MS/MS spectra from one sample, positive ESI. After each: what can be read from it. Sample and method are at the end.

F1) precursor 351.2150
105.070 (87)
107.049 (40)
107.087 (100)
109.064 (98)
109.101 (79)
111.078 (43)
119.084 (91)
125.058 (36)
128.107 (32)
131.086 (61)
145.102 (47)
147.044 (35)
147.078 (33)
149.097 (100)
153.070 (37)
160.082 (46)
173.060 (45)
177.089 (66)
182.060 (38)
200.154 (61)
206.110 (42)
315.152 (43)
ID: Low-mass fragments fit 145.102 C11H13+, 131.086 C10H11+, 128.107 C7H14NO+, 119.084 C9H11+, 109.101 C8H13+, 107.049 C7H7O+, 105.070 C8H9+. No confident formula. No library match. Retention time: 7.7 min.

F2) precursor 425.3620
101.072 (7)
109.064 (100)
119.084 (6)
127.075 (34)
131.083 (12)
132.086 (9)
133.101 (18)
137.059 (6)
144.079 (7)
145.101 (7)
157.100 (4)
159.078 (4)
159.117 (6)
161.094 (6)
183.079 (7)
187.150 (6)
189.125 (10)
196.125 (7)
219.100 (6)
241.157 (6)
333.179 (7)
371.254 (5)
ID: Ion C26H49O4+, likely [M+H]+ of C26H48O4; structure open. (p = 0.71). Retention time: 7.7 min.
Candidates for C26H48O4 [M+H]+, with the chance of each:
  DINCH, CC(C)CCCCCCOC(=O)C1CCCCC1C(=O)OCCCCCCC(C)C 0.14
  dinonyl cyclohexane-1,2-dicarboxylate, CCCCCCCCCOC(=O)C1CCCCC1C(=O)OCCCCCCCCC 0.05
  other 0.81
Fragment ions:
  159.117: C12H15+
  157.100: C12H13+
  145.101: C11H13+
  137.059: C8H9O2+
  127.075: C7H11O2+
  109.064: C7H9O+

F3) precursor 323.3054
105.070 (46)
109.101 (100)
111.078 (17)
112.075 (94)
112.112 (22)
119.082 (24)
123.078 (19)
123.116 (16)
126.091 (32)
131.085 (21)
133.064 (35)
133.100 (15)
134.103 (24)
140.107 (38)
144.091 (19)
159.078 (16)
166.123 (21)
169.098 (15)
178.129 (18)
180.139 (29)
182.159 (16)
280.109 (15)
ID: Low-mass fragments fit 166.123 C10H16NO+, 140.107 C8H14NO+, 123.116 C9H15+, 112.112 C7H14N+, 109.101 C8H13+, 105.070 C8H9+. Candidate ion formulas, none certain: C20H39N2O+ (score 0.22, explains 67%). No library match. Retention time: 7.7 min.

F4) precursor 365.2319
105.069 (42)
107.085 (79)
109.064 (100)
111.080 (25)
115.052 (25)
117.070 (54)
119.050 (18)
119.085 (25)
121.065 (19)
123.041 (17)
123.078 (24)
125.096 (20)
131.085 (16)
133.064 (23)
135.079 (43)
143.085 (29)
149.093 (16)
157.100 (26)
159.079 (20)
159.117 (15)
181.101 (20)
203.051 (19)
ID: Ion C21H33O5+, likely [M+H]+ of C21H32O5; structure open. (p = 0.82). Retention time: 7.7 min.
Candidates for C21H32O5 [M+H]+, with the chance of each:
  20alpha-Dihydrocortisol, CC12CCC(=O)C=C1CCC1C2C(O)CC2(C)C1CCC2(O)C(O)CO 0.15
  CC12C=CC(=O)CC1CCC1C2C(O)CC2(C)C1CCC2(O)C(O)CO 0.06
  C=C(C(=O)OC)C1CCC(C)(O)C(=O)CCC(C)=CCCC2(C)OC2C1 0.04
  other 0.75
Fragment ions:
  181.101: C14H13+
  159.117: C12H15+
  157.100: C12H13+
  143.085: C11H11+
  133.064: C9H9O+
  131.085: C10H11+
  125.096: C8H13O+
  121.065: C8H9O+
  119.085: C9H11+
  117.070: C9H9+
  111.080: C7H11O+
  109.064: C7H9O+
  107.085: C8H11+
  105.069: C8H9+

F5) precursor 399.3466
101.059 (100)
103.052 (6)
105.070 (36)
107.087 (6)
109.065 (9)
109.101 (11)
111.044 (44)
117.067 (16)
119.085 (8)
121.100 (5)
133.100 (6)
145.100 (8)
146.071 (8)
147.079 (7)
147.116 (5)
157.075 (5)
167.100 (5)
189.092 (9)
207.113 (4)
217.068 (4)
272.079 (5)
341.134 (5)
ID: Ion formula probably C24H47O4+. (p = 0.75). Retention time: 7.7 min.
Fragment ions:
  147.116: C11H15+
  147.079: C10H11O+
  119.085: C9H11+
  111.044: C6H7O2+
  109.101: C8H13+
  109.065: C7H9O+
  105.070: C8H9+
  101.059: C5H9O2+

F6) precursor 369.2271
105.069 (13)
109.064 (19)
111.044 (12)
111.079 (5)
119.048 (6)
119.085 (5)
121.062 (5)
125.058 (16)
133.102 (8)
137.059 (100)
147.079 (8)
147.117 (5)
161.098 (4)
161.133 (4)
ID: Ion formula probably C20H33O6+. (p = 0.63). Retention time: 7.8 min.
Fragment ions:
  147.117: C11H15+
  147.079: C10H11O+
  137.059: C8H9O2+
  125.058: C7H9O2+
  119.085: C9H11+
  119.048: C8H7O+
  111.044: C6H7O2+
  109.064: C7H9O+
  105.069: C8H9+

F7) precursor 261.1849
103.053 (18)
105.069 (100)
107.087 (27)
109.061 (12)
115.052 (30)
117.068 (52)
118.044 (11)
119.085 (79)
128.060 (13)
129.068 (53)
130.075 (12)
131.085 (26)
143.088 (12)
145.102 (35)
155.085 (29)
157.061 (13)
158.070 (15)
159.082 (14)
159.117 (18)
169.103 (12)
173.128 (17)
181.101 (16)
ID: The ion is C17H25O2+. Some main peaks are unassigned, so the spectrum may be mixed. Retention time: 7.7 min.

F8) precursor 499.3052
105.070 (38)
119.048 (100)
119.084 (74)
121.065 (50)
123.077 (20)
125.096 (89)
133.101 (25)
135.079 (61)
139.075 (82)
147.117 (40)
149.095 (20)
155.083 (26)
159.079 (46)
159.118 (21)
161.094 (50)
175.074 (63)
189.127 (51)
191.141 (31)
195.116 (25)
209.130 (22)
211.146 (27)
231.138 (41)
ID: [M+H-H2O]+ of C30H44O7; best candidate, uncertain: Ganoderic acid A, CC(CC(=O)CC(C)C1CC(O)C2(C)C3=C(C(=O)CC12C)C1(C)CCC(=O)C(C)(C)C1CC3O)C(=O)O. (p = 0.58). Retention time: 7.7 min.
Candidates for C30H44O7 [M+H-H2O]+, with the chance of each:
  Ganoderic acid A, CC(CC(=O)CC(C)C1CC(O)C2(C)C3=C(C(=O)CC12C)C1(C)CCC(=O)C(C)(C)C1CC3O)C(=O)O 0.58
  other 0.42
Fragment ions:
  231.138: C15H19O2+
  195.116: C15H15+
  191.141: C13H19O+
  189.127: C13H17O+
  175.074: C11H11O2+
  149.095: C10H13O+
  147.117: C11H15+
  139.075: C8H11O2+
  135.079: C9H11O+
  125.096: C8H13O+
  121.065: C8H9O+
  119.084: C9H11+
  119.048: C8H7O+
  105.070: C8H9+

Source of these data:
Organism or sample type: Oldenlandia diffusa
Instrument: 6545 Q-TOF LC/MS
Preparation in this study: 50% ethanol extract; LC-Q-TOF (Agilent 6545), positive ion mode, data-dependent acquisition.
Material: herbal medicine (traditional Chinese medicine) extract
Extract: 50% ethanol
Dataset: TCM BHSSC 50% EtOH extract Positive ion data
Keywords: TCM, 50% EtOH extract
Repository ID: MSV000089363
